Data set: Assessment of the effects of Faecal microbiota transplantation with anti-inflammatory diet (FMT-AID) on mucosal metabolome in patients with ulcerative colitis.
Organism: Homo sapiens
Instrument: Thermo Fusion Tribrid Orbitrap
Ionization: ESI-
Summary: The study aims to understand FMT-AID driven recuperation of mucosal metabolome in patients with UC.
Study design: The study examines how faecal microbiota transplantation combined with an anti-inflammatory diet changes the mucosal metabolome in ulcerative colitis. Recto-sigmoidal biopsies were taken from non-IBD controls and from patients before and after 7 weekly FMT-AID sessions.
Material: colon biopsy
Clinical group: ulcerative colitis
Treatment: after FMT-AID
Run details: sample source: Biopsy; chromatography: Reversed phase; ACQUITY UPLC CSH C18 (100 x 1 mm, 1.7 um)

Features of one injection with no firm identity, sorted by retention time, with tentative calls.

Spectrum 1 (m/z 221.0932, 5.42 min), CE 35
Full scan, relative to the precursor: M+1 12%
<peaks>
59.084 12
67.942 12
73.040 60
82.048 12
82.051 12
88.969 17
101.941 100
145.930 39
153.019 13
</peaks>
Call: Ion formula C11H13N2O3-; adduct and structure open. A better scan would help confirm this. Much of the strong signal is not assigned to this ion.

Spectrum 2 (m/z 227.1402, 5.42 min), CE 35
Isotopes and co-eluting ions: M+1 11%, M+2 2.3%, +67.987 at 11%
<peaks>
66.035 10 <C4H4N->
78.959 34
82.066 53 <C5H8N->
93.909 8
114.056 100 <C5H8NO2->
130.983 8
152.917 24
158.978 8
180.912 22
227.140 55 <precursor>
</peaks>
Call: [M-H]- of C11H20N2O3; probably Leucylproline, CC(C)CC(N)C(=O)N1CCCC1C(=O)O or a near isomer. Class: Carboxylic acids and derivatives.
Possible structures for C11H20N2O3 [M-H]- (probability): Leucylproline, CC(C)CC(N)C(=O)N1CCCC1C(=O)O: 0.75; H-Ile-Pro-OH, CCC(C)C(N)C(=O)N1CCCC1C(=O)O: 0.07; other: 0.18

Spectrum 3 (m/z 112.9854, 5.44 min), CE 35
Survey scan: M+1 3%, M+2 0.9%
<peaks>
68.995 100 <CF3- (loss of CO2)>
69.034 6
84.990 5 <CF3O- (loss of CO)>
</peaks>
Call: Likely Trifluoroacetic acid, O=C(O)C(F)(F)F (C2HF3O2, [M-H]-). Class: Carboxylic acids and derivatives.
Possible structures for C2HF3O2 [M-H]- (probability): Trifluoroacetic acid, O=C(O)C(F)(F)F: 0.81; other: 0.19

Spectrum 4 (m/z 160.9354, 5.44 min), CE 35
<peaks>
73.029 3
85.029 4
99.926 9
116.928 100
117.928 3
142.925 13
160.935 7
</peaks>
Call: Likely inorganic or metal-containing ion.

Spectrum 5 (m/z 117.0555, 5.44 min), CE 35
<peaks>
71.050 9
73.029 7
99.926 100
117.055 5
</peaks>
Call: Ion formula C5H9O3-; adduct and structure open. A better scan would help confirm this. Much of the strong signal is not assigned to this ion. The spectrum may be mixed.

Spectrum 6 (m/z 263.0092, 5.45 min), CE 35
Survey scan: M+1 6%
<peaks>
54.082 4
62.964 86
78.959 6 <O3P->
80.974 65 <H2O3P->
104.929 6
121.036 5
199.037 100
226.002 5
244.998 13 <C5H11O7P2- (loss of H2O)>
263.009 11 <precursor>
</peaks>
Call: Tentative composition C5H13O8P2-.

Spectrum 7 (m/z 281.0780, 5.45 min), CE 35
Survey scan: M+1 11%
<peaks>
63.923 35
99.900 34
108.045 100 <C6H6NO->
128.035 47 <C5H6NO3->
129.118 35
137.095 32
152.035 60 <C7H6NO3->
176.072 41 <C10H10NO2->
208.144 33
281.078 51 <precursor>
</peaks>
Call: Tentative composition C12H13N2O6-. Class: Carboxylic acids and derivatives.
Possible structures for C12H14N2O6 [M-H]- (probability): NC(CCC(=O)Nc1ccc(O)c(C(=O)O)c1)C(=O)O: 0.20; NC(CCC(=O)O)C(=O)Nc1ccc(O)c(C(=O)O)c1: 0.04; other: 0.76

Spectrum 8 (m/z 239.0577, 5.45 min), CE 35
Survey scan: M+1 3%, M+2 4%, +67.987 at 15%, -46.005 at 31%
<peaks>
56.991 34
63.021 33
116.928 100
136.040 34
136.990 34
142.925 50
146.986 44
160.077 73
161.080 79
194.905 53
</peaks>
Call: Ion formula C11H12NO3S-; adduct and structure open. The selected precursor is its M+1 isotope peak.

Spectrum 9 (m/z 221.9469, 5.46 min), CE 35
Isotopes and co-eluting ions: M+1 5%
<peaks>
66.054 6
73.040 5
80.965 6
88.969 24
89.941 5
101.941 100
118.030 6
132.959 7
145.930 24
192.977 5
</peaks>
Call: Likely inorganic or metal-containing ion.

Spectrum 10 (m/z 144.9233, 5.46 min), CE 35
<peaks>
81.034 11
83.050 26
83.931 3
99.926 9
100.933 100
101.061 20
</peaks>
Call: Likely inorganic or metal-containing ion. The spectrum may be mixed.

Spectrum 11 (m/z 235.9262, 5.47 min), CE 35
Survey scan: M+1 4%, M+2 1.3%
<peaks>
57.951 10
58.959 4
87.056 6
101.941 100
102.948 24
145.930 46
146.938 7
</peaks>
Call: Likely inorganic or metal-containing ion.

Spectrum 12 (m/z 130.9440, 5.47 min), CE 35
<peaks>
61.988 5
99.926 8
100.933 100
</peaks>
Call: Likely inorganic or metal-containing ion.

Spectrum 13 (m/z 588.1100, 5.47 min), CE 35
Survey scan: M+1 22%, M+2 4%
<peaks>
78.959 21 <O3P->
96.969 9 <H2O4P->
111.020 8 <C4H3N2O2->
133.015 18
150.042 100 <C5H4N5O->
192.991 3
211.001 16
323.028 4
344.039 7
588.110 12 <precursor>
</peaks>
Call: C19H23N7O13P-; most likely C19H24N7O13P as [M-H]-. No structure assigned. Class: Purine nucleotides.
Possible structures for C19H24N7O13P [M-H]- (probability): Nc1nc2c(ncn2C2OC(CO)C(OP(=O)(O)OCC3OC(n4ccc(=O)[nH]c4=O)C(O)C3O)C2O)c(=O)[nH]1: 0.30; Nc1nc2c(ncn2C2OC(COP(=O)(O)OC3C(CO)OC(n4ccc(=O)[nH]c4=O)C3O)C(O)C2O)c(=O)[nH]1: 0.09; N=c1nc(O)c2ncn(C3OC(COP(=O)(O)OC4C(O)C(CO)OC4n4ccc(O)nc4=O)C(O)C3O)c2[nH]1: 0.07; other: 0.54

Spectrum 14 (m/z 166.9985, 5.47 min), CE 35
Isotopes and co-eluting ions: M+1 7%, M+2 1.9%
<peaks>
61.988 12
68.998 9 <C3HO2- (loss of C4H2O3)>
72.094 4
78.959 7
95.014 100 <C5H3O2- (loss of C2O3)>
121.029 10
123.008 45
123.045 13
149.024 7
166.998 8 <precursor>
</peaks>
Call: Tentative composition C7H3O5-. This spectrum alone may not be enough to confirm it.

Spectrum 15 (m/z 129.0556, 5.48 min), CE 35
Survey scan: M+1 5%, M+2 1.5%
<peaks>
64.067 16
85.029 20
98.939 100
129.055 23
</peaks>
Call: Tentative composition C6H9O3-. Much of the strong signal is not assigned to this ion.
